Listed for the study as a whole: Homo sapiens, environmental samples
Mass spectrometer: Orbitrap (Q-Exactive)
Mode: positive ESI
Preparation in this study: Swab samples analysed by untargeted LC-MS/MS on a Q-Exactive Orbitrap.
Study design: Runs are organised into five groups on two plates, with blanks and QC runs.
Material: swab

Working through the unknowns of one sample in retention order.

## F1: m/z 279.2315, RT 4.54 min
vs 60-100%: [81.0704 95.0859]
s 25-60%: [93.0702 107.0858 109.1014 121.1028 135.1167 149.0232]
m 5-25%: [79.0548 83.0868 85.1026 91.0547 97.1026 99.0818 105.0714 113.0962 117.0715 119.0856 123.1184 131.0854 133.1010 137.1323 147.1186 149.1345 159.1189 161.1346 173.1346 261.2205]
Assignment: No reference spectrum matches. Ranked ion formulas (unconfirmed): C18H31O2+ (57% of fragment height). Low-mass fragments fit 135.1167 C10H15+, 109.1014 C8H13+, 95.0859 C7H11+, 93.0702 C7H9+, 81.0704 C6H9+.

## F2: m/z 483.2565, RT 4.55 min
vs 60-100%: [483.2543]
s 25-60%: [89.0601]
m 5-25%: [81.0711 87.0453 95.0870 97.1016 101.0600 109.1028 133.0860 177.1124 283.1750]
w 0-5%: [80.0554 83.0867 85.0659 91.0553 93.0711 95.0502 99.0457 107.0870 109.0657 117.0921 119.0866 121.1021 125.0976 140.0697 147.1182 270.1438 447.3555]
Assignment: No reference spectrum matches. No confident formula. Low-mass fragments fit 101.0600 C5H9O2+, 97.1016 C7H13+, 89.0601 C4H9O2+. Often a marker: 89.0601 (polyethylene glycol unit); isomers are possible.

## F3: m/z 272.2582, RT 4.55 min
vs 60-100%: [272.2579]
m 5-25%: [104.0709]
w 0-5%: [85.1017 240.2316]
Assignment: Likely 2-(Dodecyldimethylammonio)acetate, CCCCCCCCCCCC[N+](C)(C)CC(=O)[O-] or a close isomer (C16H33NO2, [M+H]+). (p = 0.78).
Candidates for C16H33NO2 [M+H]+, with the chance of each: 2-(Dodecyldimethylammonio)acetate, CCCCCCCCCCCC[N+](C)(C)CC(=O)[O-]: 0.78 | none of these: 0.22

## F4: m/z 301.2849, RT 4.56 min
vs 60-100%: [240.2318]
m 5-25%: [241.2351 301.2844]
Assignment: Likely lauramidopropyl dimethylamine oxide, CCCCCCCCCCCC(=O)NCCC[N+](C)(C)[O-] or a close isomer (C17H36N2O2, [M+H]+). (p = 0.76).
Candidates for C17H36N2O2 [M+H]+, with the chance of each: lauramidopropyl dimethylamine oxide, CCCCCCCCCCCC(=O)NCCC[N+](C)(C)[O-]: 0.76 | none of these: 0.24

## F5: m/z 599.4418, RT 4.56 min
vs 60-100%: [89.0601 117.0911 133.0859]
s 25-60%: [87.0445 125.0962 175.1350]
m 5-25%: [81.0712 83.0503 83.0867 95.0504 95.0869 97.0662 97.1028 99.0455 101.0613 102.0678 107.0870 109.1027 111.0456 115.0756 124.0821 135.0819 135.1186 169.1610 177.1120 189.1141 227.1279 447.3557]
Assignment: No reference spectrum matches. No confident formula. Low-mass fragments fit 125.0962 C8H13O+, 117.0911 C6H13O2+, 115.0756 C6H11O2+, 89.0601 C4H9O2+, 87.0445 C4H7O2+. Often a marker: 89.0601 (polyethylene glycol unit); isomers are possible.

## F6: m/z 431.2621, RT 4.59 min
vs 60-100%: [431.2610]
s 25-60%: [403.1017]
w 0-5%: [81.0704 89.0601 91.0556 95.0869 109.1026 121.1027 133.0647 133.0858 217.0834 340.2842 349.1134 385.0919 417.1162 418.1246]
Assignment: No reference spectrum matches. No confident formula. Low-mass fragments fit 89.0601 C4H9O2+, 81.0704 C6H9+.

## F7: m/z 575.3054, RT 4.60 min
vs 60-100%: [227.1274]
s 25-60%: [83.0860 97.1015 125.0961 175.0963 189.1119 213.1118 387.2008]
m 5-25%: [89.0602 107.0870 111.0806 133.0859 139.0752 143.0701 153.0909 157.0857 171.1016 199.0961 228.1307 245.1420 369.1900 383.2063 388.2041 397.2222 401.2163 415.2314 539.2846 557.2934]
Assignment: Tentative composition C28H47O12+.

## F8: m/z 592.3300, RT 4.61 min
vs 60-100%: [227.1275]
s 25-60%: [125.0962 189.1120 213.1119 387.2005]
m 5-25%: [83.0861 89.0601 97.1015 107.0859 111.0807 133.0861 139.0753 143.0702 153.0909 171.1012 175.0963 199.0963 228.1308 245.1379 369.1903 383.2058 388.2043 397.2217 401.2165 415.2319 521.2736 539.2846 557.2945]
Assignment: Fragments: 227.1275 C12H19O4+, 189.1120 C9H17O4+, 125.0962 C8H13O+. Tentative composition C28H50NO12+.

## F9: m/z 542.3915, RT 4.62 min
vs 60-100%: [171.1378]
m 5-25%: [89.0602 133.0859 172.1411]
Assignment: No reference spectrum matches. No confident formula. Low-mass fragments fit 89.0602 C4H9O2+. Often a marker: 89.0602 (polyethylene glycol unit); isomers are possible.

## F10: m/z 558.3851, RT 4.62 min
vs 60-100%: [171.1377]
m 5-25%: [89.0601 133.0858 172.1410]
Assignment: Main product ions: 171.1377 C10H19O2+, 89.0601 C4H9O2+. Likely CCCCCCCC(=O)OCCOCCOCCOCCOCCOCCOCCOCCOCCO (C26H52O11, [M+NH4]+). (p = 0.74).
Candidates for C26H52O11 [M+NH4]+, with the chance of each: CCCCCCCC(=O)OCCOCCOCCOCCOCCOCCOCCOCCOCCO: 0.74 | CCCCC(CC)C(=O)OCCOCCOCCOCCOCCOCCOCCOCCOCCO: 0.05 | none of these: 0.21

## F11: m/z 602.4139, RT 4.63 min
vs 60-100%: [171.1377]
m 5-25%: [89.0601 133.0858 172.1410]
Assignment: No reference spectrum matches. Ranked ion formulas (unconfirmed): C30H62NNaO7P+ (84% of fragment height); C34H56N3O6+ (84% of fragment height). Low-mass fragments fit 89.0601 C4H9O2+.

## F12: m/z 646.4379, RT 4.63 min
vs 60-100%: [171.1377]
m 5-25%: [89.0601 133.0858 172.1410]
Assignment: Likely CCCCCCCC(=O)OCCOCCOCCOCCOCCOCCOCCOCCOCCOCCOCCO (C30H60O13, [M+NH4]+). (p = 0.73).
Candidates for C30H60O13 [M+NH4]+, with the chance of each: CCCCCCCC(=O)OCCOCCOCCOCCOCCOCCOCCOCCOCCOCCOCCO: 0.73 | CCCCC(CC)C(=O)OCCOCCOCCOCCOCCOCCOCCOCCOCCOCCOCCO: 0.07 | none of these: 0.20

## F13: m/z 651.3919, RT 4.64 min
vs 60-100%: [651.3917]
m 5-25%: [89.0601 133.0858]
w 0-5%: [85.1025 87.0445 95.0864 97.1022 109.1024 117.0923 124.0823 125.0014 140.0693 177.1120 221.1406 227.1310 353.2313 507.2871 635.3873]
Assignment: Tentatively CCCCCCCC(=O)OCCOCCOCCOCCOCCOCCOCCOCCOCCOCCOCCO (C30H60O13, [M+Na]+). Likely class: Fatty Acyls. This ion alone may not settle the call. (p = 0.68)

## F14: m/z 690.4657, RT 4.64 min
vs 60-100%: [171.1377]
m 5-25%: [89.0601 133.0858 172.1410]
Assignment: Fragments: 171.1377 C10H19O2+, 89.0601 C4H9O2+. Likely CCCCCCCC(=O)OCCOCCOCCOCCOCCOCCOCCOCCOCCOCCOCCOCCO (C32H64O14, [M+NH4]+). Likely class: Fatty Acyls. (p = 0.77).
Candidates for C32H64O14 [M+NH4]+, with the chance of each: CCCCCCCC(=O)OCCOCCOCCOCCOCCOCCOCCOCCOCCOCCOCCOCCO: 0.77 | none of these: 0.23

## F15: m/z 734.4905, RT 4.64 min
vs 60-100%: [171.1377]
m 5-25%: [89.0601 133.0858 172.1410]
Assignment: Likely CCCCCCCC(=O)OCCOCCOCCOCCOCCOCCOCCOCCOCCOCCOCCOCCOCCO (C34H68O15, [M+NH4]+). (p = 0.73).
Candidates for C34H68O15 [M+NH4]+, with the chance of each: CCCCCCCC(=O)OCCOCCOCCOCCOCCOCCOCCOCCOCCOCCOCCOCCOCCO: 0.73 | CCCCC(CC)C(=O)OCCOCCOCCOCCOCCOCCOCCOCCOCCOCCOCCOCCOCCO: 0.04 | none of these: 0.23

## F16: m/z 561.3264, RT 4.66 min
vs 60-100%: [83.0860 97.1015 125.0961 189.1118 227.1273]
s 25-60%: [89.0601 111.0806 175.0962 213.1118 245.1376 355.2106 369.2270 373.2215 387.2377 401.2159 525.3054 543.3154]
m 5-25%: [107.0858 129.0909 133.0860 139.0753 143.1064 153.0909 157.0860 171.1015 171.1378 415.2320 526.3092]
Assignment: Tentative composition C28H49O11+.

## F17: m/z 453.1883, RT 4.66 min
vs 60-100%: [453.1876]
m 5-25%: [89.0601 107.0859 109.1014 127.1118 133.0859 171.1379]
w 0-5%: [81.0704 83.0860 91.0546 93.0702 95.0859 97.1025 105.0712 119.0856 121.1014 123.1168 125.0961 133.1011 145.1028 147.1162 159.1187 187.1507 189.1664 201.1637 205.1612 219.1777 407.3381]
Assignment: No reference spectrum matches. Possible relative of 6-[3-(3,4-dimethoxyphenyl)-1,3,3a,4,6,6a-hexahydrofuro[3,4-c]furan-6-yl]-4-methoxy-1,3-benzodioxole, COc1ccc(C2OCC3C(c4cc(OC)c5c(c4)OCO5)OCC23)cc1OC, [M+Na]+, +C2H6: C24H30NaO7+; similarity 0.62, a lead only. Ranked ion formulas (unconfirmed): C24H30NaO7+ (88% of fragment height). Low-mass fragments fit 127.1118 C8H15O+, 109.1014 C8H13+, 107.0859 C8H11+, 95.0859 C7H11+, 89.0601 C4H9O2+. Often a marker: 89.0601 (polyethylene glycol unit); isomers are possible.

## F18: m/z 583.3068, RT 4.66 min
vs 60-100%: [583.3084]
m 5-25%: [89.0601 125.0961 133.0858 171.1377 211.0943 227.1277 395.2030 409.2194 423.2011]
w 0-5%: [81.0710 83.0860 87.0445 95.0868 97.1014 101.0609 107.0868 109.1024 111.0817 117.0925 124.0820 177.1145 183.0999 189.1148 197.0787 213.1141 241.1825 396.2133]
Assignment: Tentative composition C28H48NaO11+.

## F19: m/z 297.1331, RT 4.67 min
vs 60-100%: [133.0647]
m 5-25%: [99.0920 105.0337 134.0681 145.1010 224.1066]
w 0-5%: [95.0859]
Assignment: Likely formula C15H20O6 ([M+H]+, ion C15H21O6+). (p = 0.85)
